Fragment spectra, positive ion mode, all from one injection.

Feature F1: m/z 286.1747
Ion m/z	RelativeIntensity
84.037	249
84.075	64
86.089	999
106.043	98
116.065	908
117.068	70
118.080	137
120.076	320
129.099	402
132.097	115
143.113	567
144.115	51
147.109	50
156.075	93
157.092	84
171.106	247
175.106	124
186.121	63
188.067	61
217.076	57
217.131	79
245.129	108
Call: Tentative composition C13H24N3O4+. This scan alone may not settle the call. Much of the strong signal is not assigned to this ion. Eluted at 1.7 min.

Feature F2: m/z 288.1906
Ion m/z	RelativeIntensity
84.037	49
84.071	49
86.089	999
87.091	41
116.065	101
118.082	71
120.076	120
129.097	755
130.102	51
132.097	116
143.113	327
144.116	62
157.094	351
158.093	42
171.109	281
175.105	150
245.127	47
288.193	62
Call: Tentative composition C13H26N3O4+. This scan alone may not settle the call. Much of the strong signal is not assigned to this ion. Eluted at 1.8 min.

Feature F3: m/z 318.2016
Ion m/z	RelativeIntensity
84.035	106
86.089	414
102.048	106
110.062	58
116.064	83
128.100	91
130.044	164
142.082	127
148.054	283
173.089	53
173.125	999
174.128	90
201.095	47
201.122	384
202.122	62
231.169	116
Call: Tentative composition C14H28N3O5+. This scan alone may not settle the call. Much of the strong signal is not assigned to this ion. Eluted at 1.8 min.

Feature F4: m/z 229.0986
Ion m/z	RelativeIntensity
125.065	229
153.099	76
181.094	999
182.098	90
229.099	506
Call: Tentative composition C10H17N2O2S+. The call may need more than this one scan. Eluted at 1.8 min.

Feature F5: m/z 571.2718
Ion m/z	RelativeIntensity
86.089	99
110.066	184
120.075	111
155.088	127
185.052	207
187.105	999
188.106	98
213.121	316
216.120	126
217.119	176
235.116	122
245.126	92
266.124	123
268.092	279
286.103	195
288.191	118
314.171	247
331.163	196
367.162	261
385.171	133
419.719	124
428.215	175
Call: C24H39N6O10+; most likely C24H38N6O10 as [M+H]+. No structure assigned. This scan alone may not settle the call. Eluted at 1.8 min.
Peaks: 268.092: C11H14N3O5+; 286.103: C11H16N3O6+; 288.191: C13H26N3O4+; 331.163: C18H23N2O4+; 385.171: C16H25N4O7+ (C8H14N2O3 lost)

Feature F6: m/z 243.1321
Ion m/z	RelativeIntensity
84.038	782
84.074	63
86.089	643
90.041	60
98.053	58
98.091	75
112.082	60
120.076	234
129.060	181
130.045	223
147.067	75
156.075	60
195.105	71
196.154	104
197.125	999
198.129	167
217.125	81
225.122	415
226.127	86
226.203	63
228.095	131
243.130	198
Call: Ion formula C11H19N2O4+; adduct and structure open. This scan alone may not settle the call. Much of the strong signal is not assigned to this ion. Eluted at 1.9 min.

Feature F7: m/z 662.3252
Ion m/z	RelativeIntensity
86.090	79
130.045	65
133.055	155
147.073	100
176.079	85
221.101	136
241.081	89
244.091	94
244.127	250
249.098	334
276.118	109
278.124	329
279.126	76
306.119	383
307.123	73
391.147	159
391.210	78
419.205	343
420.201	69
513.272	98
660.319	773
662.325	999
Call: C27H46N7O12+; most likely C27H45N7O12 as [M+H]+. No structure assigned. What was isolated is the M+2 isotope of that ion. Eluted at 1.9 min.

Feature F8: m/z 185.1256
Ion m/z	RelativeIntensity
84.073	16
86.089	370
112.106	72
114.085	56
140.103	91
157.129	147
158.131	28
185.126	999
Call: Losses from the precursor: CO to 157.129, CH3NO to 140.103. Eluted at 1.9 min.

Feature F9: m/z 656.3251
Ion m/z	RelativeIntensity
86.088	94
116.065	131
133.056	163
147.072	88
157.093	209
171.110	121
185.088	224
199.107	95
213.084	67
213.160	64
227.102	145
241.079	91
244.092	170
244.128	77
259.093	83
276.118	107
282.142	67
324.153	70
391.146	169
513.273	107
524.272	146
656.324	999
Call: Tentative composition C28H46N7O11+. This scan alone may not settle the call. Eluted at 1.9 min.
Possible structures for C28H45N7O11 [M+H]+ (probability): CCC(C)C(NC(=O)C(CCC(=O)O)NC(=O)C1CCCN1C(=O)C1CCCN1C(=O)C(N)CO)C(=O)NC(CC(N)=O)C(=O)O (11%); something else (89%)
Peaks: 199.107: C9H15N2O3+; 213.160: C11H21N2O2+; 244.128: C10H18N3O4+; 524.272: C24H38N5O8+ (C4H8N2O3 lost); 656.324: precursor

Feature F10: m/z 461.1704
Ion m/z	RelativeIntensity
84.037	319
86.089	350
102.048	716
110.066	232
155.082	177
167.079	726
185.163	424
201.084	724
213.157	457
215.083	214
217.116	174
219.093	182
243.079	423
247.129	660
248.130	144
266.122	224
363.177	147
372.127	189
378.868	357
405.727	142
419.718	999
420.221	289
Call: C18H29N4O8S+; most likely C18H28N4O8S as [M+H]+. No structure assigned. This scan alone may not settle the call. Eluted at 1.9 min.
Possible structures for C18H28N4O8S [M+H]+ (probability): CSCCC(NC(=O)C1CCC(=O)N1)C(=O)NC(CCC(=O)O)C(=O)NC(C)C(=O)O (in silico) (15%); something else (85%)
Peaks: 155.082: C7H11N2O2+; 185.163: C10H21N2O+; 215.083: C9H15N2O2S+; 217.116: C9H17N2O4+; 219.093: C12H15N2S+; 247.129: C10H19N2O5+; 266.122: C10H20NO7+ (C8H9N3OS lost)

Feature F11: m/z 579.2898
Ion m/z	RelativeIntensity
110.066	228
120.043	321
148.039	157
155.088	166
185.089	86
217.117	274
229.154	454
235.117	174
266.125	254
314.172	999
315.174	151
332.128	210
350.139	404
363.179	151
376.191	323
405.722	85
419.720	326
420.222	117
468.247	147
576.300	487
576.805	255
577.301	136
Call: C25H39N8O8+; most likely C25H38N8O8 as [M+H]+. No structure assigned. Eluted at 2.0 min.
Peaks: 148.039: C8H6NO2+; 217.117: C9H17N2O4+; 229.154: C11H21N2O3+; 266.125: C11H16N5O3+; 332.128: C10H18N7O6+; 350.139: C10H20N7O7+

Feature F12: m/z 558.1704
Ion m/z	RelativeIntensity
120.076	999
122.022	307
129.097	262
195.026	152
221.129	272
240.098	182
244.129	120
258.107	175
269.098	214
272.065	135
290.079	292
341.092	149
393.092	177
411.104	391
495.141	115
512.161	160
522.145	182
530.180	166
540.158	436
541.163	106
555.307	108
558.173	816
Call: Losses from the precursor: H2O to 540.158, CH2O2 to 512.161. Tentative formulas, best first: C26H28N3O11+, score 0.60; C24H27F3N3O9+, score 0.19; C30H28N3O6S+, score 0.13. Top candidate: [M+H]+ of C26H27N3O11. Assuming C26H28N3O11+: fragments: 540.158 C26H26N3O10+, 512.161 C25H26N3O9+, 495.141 C25H23N2O9+, 393.092 C17H17N2O9+, 290.079 C18H12NO3+, 272.065 C13H10N3O4+, 269.098 C8H17N2O8+, 258.107 C10H16N3O5+, 244.129 C10H18N3O4+, 240.098 C10H14N3O4+, 221.129 C12H17N2O2+, 120.076 C3H10N3O2+. Eluted at 2.0 min.

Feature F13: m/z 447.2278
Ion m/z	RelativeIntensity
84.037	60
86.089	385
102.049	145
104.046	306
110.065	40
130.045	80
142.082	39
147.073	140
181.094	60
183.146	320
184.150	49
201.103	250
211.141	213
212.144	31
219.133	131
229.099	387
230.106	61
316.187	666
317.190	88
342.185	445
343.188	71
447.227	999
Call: Tentative composition C19H35N4O6S+. Eluted at 2.0 min.
Peaks: 201.103: C12H13N2O+; 211.141: C6H19N4O4+; 219.133: C9H19N2O4+; 229.099: C10H17N2O2S+; 316.187: C14H26N3O5+ (C5H9NOS lost); 342.185: C16H28N3O3S+ (C3H7NO3 lost); 447.227: precursor

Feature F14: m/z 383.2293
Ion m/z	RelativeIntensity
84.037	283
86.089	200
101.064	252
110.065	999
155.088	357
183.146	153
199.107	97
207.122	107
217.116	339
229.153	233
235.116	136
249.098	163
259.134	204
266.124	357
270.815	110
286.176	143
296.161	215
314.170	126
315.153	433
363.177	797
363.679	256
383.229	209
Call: Tentative composition C18H31N4O5+. This scan alone may not settle the call. Much of the strong signal is not assigned to this ion. Eluted at 2.0 min.

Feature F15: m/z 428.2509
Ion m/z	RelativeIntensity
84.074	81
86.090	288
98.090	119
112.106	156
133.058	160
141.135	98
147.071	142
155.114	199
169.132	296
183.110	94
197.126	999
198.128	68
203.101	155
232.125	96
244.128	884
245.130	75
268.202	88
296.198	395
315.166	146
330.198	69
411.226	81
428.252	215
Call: C19H34N5O6+; most likely C19H33N5O6 as [M+H]+. No structure assigned. Eluted at 2.0 min.
Peaks: 197.126: C8H15N5O+•; 203.101: C8H15N2O4+; 244.128: C10H18N3O4+ (C9H16N2O2 lost); 268.202: C14H26N3O2+ (C5H8N2O4 lost); 315.166: C13H23N4O5+ (C6H11NO lost); 428.252: precursor

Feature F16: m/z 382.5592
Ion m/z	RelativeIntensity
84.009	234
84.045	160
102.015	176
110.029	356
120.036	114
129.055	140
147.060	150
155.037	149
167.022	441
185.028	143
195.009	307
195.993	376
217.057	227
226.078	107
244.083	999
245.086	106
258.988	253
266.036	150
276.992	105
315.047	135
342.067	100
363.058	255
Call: Fragments with one fitting formula: 84.009 C3H2NO2+. Eluted at 2.1 min.

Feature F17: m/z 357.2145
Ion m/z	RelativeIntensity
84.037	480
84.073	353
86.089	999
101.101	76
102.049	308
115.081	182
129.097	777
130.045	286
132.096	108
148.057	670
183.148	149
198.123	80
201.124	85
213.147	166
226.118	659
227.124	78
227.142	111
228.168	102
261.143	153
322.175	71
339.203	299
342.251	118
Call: Tentative composition C16H29N4O5+. This scan alone may not settle the call. Much of the strong signal is not assigned to this ion. Eluted at 2.2 min.

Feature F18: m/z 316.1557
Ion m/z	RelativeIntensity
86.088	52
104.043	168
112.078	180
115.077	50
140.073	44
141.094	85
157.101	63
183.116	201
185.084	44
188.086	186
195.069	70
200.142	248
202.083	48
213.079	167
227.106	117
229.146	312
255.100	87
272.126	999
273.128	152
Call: Tentative formulas, best first: C18H22NO4+, score 0.74. Top candidate: [M+H]+ of C18H21NO4. Assuming C18H22NO4+: fragment formulas: 272.126 C16H18NO3+, 255.100 C16H15O3+, 227.106 C15H15O2+, 200.142 C14H18N+, 183.116 C14H15+, 157.101 C12H13+. Eluted at 2.3 min.

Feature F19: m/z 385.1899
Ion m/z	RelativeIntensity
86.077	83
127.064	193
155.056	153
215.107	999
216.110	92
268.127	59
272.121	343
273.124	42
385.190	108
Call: Tentative formulas, best first: C17H29N4O4S+, score 0.11. Eluted at 2.3 min.

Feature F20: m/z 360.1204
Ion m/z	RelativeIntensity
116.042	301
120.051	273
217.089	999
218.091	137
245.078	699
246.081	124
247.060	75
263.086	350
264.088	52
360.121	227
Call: Tentative formulas, best first: C15H20F2N3O3S+, score 0.46. Eluted at 2.3 min.

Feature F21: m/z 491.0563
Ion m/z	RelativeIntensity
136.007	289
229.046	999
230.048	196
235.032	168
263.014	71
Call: Tentative formulas, best first: C12H21N4O13P2+, score 0.24. Eluted at 2.5 min.

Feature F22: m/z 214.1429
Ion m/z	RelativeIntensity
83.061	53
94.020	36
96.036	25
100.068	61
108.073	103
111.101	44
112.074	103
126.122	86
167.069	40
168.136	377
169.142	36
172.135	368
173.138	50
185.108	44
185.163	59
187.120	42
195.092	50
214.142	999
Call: Tentative composition C11H20NO3+. Eluted at 3.0 min.

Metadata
Organism listed for the study: Homo sapiens
Acquired on: maXis
Method: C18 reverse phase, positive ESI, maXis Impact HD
Extract: SPE, 100% methanol elution
Medium: tryptic soy broth
Strain: Rhodococcus erythropolis SK121
Material: culture supernatant
Setting: aerobic
Study: HMP cultures full set
Keywords: bacteria, cultures, gut
MassIVE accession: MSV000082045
